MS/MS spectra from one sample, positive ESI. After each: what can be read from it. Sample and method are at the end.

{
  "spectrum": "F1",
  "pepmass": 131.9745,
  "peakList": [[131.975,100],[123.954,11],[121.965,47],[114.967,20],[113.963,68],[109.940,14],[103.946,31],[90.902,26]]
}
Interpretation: Reads as inorganic or metal-containing ion. (p = 0.80). RT 10.0 min.

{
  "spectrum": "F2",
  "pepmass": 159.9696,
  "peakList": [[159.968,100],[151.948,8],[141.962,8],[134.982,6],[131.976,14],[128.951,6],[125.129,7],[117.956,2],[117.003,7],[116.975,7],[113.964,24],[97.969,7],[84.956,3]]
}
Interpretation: Precursor loses CO to 131.976, CH2O2 to 113.964. RT 10.0 min.

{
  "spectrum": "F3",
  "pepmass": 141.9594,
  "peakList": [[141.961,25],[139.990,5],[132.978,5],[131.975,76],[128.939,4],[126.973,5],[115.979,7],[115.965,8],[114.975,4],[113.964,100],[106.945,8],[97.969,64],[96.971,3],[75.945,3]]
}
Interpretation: Reads as inorganic or metal-containing ion. (p = 0.80). RT 10.0 min.

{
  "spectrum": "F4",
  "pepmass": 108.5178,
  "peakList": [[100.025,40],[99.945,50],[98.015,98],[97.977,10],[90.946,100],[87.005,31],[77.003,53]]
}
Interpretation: Reads as inorganic or metal-containing ion. A better scan would help confirm this. (p = 0.72). RT 10.0 min.

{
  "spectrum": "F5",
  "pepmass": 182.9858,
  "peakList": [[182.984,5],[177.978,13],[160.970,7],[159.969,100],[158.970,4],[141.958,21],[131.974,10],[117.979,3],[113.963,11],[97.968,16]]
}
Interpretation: Reads as inorganic or metal-containing ion. (p = 0.80). RT 10.0 min.

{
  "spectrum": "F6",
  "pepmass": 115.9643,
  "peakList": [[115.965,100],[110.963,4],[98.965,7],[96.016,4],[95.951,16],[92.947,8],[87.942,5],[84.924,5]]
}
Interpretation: Reads as inorganic or metal-containing ion. A better scan would help confirm this. (p = 0.73). RT 10.0 min.

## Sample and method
Sample origin: Homo sapiens
Acquired on: maXis
Preparation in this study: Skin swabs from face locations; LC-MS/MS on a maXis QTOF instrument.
This injection: time: day 14, 24 hours after use; material: facial skin swab; treatment: Colgate facial cleanser
Dataset: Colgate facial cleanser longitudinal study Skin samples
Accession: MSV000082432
